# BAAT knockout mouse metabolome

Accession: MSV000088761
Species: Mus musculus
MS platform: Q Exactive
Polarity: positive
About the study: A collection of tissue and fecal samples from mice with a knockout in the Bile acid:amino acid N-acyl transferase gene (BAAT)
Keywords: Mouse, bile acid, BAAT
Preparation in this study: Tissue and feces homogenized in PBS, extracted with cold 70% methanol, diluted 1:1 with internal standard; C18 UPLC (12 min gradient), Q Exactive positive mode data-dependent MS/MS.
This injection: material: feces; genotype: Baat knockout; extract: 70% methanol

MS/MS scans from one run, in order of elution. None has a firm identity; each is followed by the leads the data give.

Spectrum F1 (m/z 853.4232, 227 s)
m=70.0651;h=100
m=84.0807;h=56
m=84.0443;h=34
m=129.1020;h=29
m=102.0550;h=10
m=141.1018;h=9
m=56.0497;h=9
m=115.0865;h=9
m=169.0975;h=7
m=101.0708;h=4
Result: Low-mass fragments fit 141.1018 C7H13N2O+, 115.0865 C5H11N2O+, 102.0550 C4H8NO2+, 84.0807 C5H10N+, 84.0443 C4H6NO+, 70.0651 C4H8N+, 56.0497 C3H6N+.

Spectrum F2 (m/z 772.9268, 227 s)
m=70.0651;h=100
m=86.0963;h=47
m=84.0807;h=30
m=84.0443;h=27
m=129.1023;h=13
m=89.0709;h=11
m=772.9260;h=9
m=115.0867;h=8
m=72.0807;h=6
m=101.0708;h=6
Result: Low-mass fragments fit 115.0867 C5H11N2O+, 101.0708 C4H9N2O+, 89.0709 C3H9N2O+, 86.0963 C5H12N+, 84.0807 C5H10N+, 84.0443 C4H6NO+, 72.0807 C4H10N+, 70.0651 C4H8N+.

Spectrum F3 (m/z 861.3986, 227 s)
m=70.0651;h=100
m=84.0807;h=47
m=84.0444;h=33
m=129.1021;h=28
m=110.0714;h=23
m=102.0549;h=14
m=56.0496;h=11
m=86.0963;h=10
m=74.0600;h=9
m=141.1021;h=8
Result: Low-mass fragments fit 141.1021 C7H13N2O+, 110.0714 C5H8N3+, 102.0549 C4H8NO2+, 86.0963 C5H12N+, 84.0807 C5H10N+, 84.0444 C4H6NO+, 74.0600 C3H8NO+, 70.0651 C4H8N+, 56.0496 C3H6N+.

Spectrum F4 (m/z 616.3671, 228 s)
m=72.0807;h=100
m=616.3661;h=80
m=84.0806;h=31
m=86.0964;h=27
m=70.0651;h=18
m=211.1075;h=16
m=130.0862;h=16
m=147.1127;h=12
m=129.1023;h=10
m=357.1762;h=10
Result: Low-mass fragments fit 147.1127 C6H15N2O2+, 130.0862 C6H12NO2+, 86.0964 C5H12N+, 84.0806 C5H10N+, 72.0807 C4H10N+, 70.0651 C4H8N+.

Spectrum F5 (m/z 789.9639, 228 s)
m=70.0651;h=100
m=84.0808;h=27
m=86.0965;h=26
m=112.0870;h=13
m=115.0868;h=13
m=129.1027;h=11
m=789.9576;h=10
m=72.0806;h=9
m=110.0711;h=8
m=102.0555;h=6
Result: Low-mass fragments fit 115.0868 C5H11N2O+, 112.0870 C5H10N3+, 110.0711 C5H8N3+, 86.0965 C5H12N+, 84.0808 C5H10N+, 72.0806 C4H10N+, 70.0651 C4H8N+.

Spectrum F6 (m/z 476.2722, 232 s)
m=86.0963;h=100 (C5H12N+)
m=143.1177;h=37 (C7H15N2O+)
m=173.1281;h=25 (C8H17N2O2+)
m=258.1441;h=13 (C11H20N3O4+)
m=171.1134;h=12 (C8H15N2O2+)
m=240.1349;h=12
m=353.2173;h=10
m=201.1239;h=10 (C9H17N2O3+)
m=60.0447;h=7 (C2H6NO+)
m=325.2250;h=6
Result: Ion C20H38N5O8+, likely [M+H]+ of C20H37N5O8; structure open.

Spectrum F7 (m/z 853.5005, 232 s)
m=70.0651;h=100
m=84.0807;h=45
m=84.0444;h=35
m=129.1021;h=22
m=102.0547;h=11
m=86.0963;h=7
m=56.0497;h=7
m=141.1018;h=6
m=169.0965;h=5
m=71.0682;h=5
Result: Low-mass fragments fit 141.1018 C7H13N2O+, 102.0547 C4H8NO2+, 86.0963 C5H12N+, 84.0807 C5H10N+, 84.0444 C4H6NO+, 70.0651 C4H8N+, 56.0497 C3H6N+.

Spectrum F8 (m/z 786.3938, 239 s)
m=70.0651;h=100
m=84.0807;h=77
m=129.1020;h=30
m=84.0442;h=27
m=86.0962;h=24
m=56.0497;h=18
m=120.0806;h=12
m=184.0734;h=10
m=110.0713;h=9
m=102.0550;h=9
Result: Low-mass fragments fit 110.0713 C5H8N3+, 102.0550 C4H8NO2+, 86.0962 C5H12N+, 84.0807 C5H10N+, 84.0442 C4H6NO+, 70.0651 C4H8N+, 56.0497 C3H6N+.

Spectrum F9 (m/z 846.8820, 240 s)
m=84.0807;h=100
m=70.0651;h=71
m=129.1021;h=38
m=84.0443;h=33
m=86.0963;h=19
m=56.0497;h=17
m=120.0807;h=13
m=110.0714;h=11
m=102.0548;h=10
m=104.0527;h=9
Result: Low-mass fragments fit 110.0714 C5H8N3+, 102.0548 C4H8NO2+, 86.0963 C5H12N+, 84.0807 C5H10N+, 84.0443 C4H6NO+, 70.0651 C4H8N+, 56.0497 C3H6N+.

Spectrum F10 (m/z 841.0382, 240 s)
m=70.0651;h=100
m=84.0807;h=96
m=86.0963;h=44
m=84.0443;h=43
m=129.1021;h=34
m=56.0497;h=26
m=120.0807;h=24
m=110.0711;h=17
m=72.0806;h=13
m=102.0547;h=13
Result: Low-mass fragments fit 110.0711 C5H8N3+, 102.0547 C4H8NO2+, 86.0963 C5H12N+, 84.0807 C5H10N+, 84.0443 C4H6NO+, 72.0806 C4H10N+, 70.0651 C4H8N+, 56.0497 C3H6N+.

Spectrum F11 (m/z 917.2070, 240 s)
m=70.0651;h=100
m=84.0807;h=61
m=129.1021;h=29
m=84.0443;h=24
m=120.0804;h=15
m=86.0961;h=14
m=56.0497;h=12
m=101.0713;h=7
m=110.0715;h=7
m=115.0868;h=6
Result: Low-mass fragments fit 115.0868 C5H11N2O+, 110.0715 C5H8N3+, 101.0713 C4H9N2O+, 86.0961 C5H12N+, 84.0807 C5H10N+, 84.0443 C4H6NO+, 70.0651 C4H8N+, 56.0497 C3H6N+.

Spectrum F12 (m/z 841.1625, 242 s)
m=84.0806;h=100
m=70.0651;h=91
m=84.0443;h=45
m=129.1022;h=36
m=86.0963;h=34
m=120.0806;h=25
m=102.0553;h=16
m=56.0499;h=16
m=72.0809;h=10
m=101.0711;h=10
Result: Low-mass fragments fit 102.0553 C4H8NO2+, 101.0711 C4H9N2O+, 86.0963 C5H12N+, 84.0806 C5H10N+, 84.0443 C4H6NO+, 72.0809 C4H10N+, 70.0651 C4H8N+, 56.0499 C3H6N+.

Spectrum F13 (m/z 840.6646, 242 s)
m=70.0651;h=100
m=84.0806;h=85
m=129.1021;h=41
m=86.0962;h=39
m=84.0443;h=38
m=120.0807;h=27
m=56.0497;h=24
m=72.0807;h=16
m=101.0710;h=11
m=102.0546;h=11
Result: Low-mass fragments fit 102.0546 C4H8NO2+, 101.0710 C4H9N2O+, 86.0962 C5H12N+, 84.0806 C5H10N+, 84.0443 C4H6NO+, 72.0807 C4H10N+, 70.0651 C4H8N+, 56.0497 C3H6N+.

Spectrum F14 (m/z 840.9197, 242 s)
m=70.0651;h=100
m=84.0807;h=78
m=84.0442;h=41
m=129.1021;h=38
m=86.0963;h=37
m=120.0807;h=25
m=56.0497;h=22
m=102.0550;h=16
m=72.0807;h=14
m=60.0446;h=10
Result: Low-mass fragments fit 102.0550 C4H8NO2+, 86.0963 C5H12N+, 84.0807 C5H10N+, 84.0442 C4H6NO+, 72.0807 C4H10N+, 70.0651 C4H8N+, 60.0446 C2H6NO+, 56.0497 C3H6N+.

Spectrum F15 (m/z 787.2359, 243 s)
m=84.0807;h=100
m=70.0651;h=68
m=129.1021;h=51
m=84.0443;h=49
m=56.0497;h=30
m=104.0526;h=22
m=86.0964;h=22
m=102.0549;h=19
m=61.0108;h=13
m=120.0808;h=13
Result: Low-mass fragments fit 102.0549 C4H8NO2+, 86.0964 C5H12N+, 84.0807 C5H10N+, 84.0443 C4H6NO+, 70.0651 C4H8N+, 56.0497 C3H6N+.

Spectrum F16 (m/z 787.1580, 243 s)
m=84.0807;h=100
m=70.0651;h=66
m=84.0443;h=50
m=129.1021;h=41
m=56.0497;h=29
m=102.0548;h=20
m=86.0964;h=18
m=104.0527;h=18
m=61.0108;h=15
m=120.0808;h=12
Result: Low-mass fragments fit 102.0548 C4H8NO2+, 86.0964 C5H12N+, 84.0807 C5H10N+, 84.0443 C4H6NO+, 70.0651 C4H8N+, 56.0497 C3H6N+.

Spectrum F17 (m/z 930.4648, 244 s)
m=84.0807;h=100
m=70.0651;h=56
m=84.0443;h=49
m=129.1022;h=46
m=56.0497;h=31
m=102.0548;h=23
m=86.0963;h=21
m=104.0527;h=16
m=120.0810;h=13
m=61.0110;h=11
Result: Low-mass fragments fit 102.0548 C4H8NO2+, 86.0963 C5H12N+, 84.0807 C5H10N+, 84.0443 C4H6NO+, 70.0651 C4H8N+, 56.0497 C3H6N+.

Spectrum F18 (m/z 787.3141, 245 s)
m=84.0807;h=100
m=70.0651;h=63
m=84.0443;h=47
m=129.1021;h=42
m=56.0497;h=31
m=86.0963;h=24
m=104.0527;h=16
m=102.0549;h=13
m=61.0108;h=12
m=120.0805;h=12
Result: Low-mass fragments fit 102.0549 C4H8NO2+, 86.0963 C5H12N+, 84.0807 C5H10N+, 84.0443 C4H6NO+, 70.0651 C4H8N+, 56.0497 C3H6N+.

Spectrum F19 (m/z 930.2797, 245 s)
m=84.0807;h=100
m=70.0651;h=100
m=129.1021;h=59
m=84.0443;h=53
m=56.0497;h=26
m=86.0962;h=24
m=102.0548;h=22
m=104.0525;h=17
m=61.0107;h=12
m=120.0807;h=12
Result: Low-mass fragments fit 102.0548 C4H8NO2+, 86.0962 C5H12N+, 84.0807 C5H10N+, 84.0443 C4H6NO+, 70.0651 C4H8N+, 56.0497 C3H6N+.

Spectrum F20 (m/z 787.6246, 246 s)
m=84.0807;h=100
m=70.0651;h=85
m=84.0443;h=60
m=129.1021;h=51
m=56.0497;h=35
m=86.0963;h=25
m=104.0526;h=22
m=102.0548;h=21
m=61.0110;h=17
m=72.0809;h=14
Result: Low-mass fragments fit 102.0548 C4H8NO2+, 86.0963 C5H12N+, 84.0807 C5H10N+, 84.0443 C4H6NO+, 72.0809 C4H10N+, 70.0651 C4H8N+, 56.0497 C3H6N+.

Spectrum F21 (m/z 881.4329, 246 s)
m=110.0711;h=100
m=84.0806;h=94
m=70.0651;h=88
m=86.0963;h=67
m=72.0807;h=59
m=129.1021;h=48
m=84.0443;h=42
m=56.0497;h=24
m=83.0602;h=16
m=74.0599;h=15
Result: Low-mass fragments fit 110.0711 C5H8N3+, 86.0963 C5H12N+, 84.0806 C5H10N+, 84.0443 C4H6NO+, 83.0602 C4H7N2+, 74.0599 C3H8NO+, 72.0807 C4H10N+, 70.0651 C4H8N+, 56.0497 C3H6N+.

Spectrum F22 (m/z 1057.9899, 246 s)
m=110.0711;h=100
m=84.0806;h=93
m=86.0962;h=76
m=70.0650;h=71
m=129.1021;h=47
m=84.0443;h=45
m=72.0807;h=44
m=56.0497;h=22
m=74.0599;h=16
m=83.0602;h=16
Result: Low-mass fragments fit 110.0711 C5H8N3+, 86.0962 C5H12N+, 84.0806 C5H10N+, 84.0443 C4H6NO+, 83.0602 C4H7N2+, 74.0599 C3H8NO+, 72.0807 C4H10N+, 70.0650 C4H8N+, 56.0497 C3H6N+.

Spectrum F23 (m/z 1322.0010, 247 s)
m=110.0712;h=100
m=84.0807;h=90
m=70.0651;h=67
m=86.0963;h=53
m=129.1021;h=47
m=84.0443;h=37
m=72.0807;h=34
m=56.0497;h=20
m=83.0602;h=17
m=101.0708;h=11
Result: Low-mass fragments fit 110.0712 C5H8N3+, 101.0708 C4H9N2O+, 86.0963 C5H12N+, 84.0807 C5H10N+, 84.0443 C4H6NO+, 83.0602 C4H7N2+, 72.0807 C4H10N+, 70.0651 C4H8N+, 56.0497 C3H6N+.

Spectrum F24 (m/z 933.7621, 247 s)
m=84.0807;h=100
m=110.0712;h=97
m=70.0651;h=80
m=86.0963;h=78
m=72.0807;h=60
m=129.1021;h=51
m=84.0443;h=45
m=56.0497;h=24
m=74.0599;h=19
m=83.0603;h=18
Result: Low-mass fragments fit 110.0712 C5H8N3+, 86.0963 C5H12N+, 84.0807 C5H10N+, 84.0443 C4H6NO+, 83.0603 C4H7N2+, 74.0599 C3H8NO+, 72.0807 C4H10N+, 70.0651 C4H8N+, 56.0497 C3H6N+.

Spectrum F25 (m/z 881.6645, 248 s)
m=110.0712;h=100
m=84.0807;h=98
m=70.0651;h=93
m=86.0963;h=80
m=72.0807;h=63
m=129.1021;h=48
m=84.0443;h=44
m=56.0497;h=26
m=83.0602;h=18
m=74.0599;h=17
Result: Low-mass fragments fit 110.0712 C5H8N3+, 86.0963 C5H12N+, 84.0807 C5H10N+, 84.0443 C4H6NO+, 83.0602 C4H7N2+, 74.0599 C3H8NO+, 72.0807 C4H10N+, 70.0651 C4H8N+, 56.0497 C3H6N+.

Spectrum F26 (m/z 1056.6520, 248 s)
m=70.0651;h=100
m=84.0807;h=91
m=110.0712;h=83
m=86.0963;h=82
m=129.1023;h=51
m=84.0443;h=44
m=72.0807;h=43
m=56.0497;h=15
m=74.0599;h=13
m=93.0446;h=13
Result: Low-mass fragments fit 110.0712 C5H8N3+, 93.0446 C5H5N2+, 86.0963 C5H12N+, 84.0807 C5H10N+, 84.0443 C4H6NO+, 74.0599 C3H8NO+, 72.0807 C4H10N+, 70.0651 C4H8N+, 56.0497 C3H6N+.

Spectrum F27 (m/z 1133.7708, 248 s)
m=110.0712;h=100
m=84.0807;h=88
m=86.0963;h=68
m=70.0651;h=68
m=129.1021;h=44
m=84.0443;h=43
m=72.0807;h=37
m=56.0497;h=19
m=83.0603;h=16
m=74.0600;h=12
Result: Low-mass fragments fit 110.0712 C5H8N3+, 86.0963 C5H12N+, 84.0807 C5H10N+, 84.0443 C4H6NO+, 83.0603 C4H7N2+, 74.0600 C3H8NO+, 72.0807 C4H10N+, 70.0651 C4H8N+, 56.0497 C3H6N+.

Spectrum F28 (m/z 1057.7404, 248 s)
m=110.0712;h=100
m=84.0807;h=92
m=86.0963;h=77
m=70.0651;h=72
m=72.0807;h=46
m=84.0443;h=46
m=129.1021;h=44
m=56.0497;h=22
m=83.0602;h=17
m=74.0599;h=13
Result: Low-mass fragments fit 110.0712 C5H8N3+, 86.0963 C5H12N+, 84.0807 C5H10N+, 84.0443 C4H6NO+, 83.0602 C4H7N2+, 74.0599 C3H8NO+, 72.0807 C4H10N+, 70.0651 C4H8N+, 56.0497 C3H6N+.

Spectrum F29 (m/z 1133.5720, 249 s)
m=110.0712;h=100 (C5H8N3+)
m=84.0807;h=85 (C5H10N+)
m=86.0963;h=76 (C5H12N+)
m=70.0651;h=63 (C4H8N+)
m=129.1021;h=49
m=84.0443;h=44 (C4H6NO+)
m=72.0807;h=43 (C4H10N+)
m=56.0497;h=21 (C3H6N+)
m=83.0602;h=15 (C4H7N2+)
m=101.0709;h=14 (C4H9N2O+)
Result: Ion C50H82N10NaO18+, likely [2M+Na]+ of C25H41N5O9; structure open. Another ion of the same compound would help confirm this.

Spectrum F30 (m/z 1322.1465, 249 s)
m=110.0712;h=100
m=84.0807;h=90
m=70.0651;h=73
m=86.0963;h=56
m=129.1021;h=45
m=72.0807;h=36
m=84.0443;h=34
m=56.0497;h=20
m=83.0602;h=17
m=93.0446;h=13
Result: Low-mass fragments fit 110.0712 C5H8N3+, 93.0446 C5H5N2+, 86.0963 C5H12N+, 84.0807 C5H10N+, 84.0443 C4H6NO+, 83.0602 C4H7N2+, 72.0807 C4H10N+, 70.0651 C4H8N+, 56.0497 C3H6N+.

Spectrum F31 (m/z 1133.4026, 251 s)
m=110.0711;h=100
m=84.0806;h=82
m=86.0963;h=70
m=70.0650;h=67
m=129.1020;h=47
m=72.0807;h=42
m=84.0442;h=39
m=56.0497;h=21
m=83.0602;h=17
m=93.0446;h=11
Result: Low-mass fragments fit 110.0711 C5H8N3+, 93.0446 C5H5N2+, 86.0963 C5H12N+, 84.0806 C5H10N+, 84.0442 C4H6NO+, 83.0602 C4H7N2+, 72.0807 C4H10N+, 70.0650 C4H8N+, 56.0497 C3H6N+.

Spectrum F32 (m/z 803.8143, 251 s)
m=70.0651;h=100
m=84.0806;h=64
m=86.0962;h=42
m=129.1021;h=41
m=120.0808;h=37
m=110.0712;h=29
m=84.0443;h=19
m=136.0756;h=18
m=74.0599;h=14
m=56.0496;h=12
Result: Low-mass fragments fit 110.0712 C5H8N3+, 86.0962 C5H12N+, 84.0806 C5H10N+, 84.0443 C4H6NO+, 74.0599 C3H8NO+, 70.0651 C4H8N+, 56.0496 C3H6N+.

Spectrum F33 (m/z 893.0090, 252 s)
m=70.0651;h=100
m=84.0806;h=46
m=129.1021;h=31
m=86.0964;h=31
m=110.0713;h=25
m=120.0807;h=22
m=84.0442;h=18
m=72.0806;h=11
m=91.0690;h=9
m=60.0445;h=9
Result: Low-mass fragments fit 110.0713 C5H8N3+, 86.0964 C5H12N+, 84.0806 C5H10N+, 84.0442 C4H6NO+, 72.0806 C4H10N+, 70.0651 C4H8N+, 60.0445 C2H6NO+.

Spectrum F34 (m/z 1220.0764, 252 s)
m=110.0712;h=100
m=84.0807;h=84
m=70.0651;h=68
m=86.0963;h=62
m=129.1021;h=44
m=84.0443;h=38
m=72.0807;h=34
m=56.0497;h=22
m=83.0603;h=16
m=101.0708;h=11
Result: Low-mass fragments fit 110.0712 C5H8N3+, 101.0708 C4H9N2O+, 86.0963 C5H12N+, 84.0807 C5H10N+, 84.0443 C4H6NO+, 83.0603 C4H7N2+, 72.0807 C4H10N+, 70.0651 C4H8N+, 56.0497 C3H6N+.
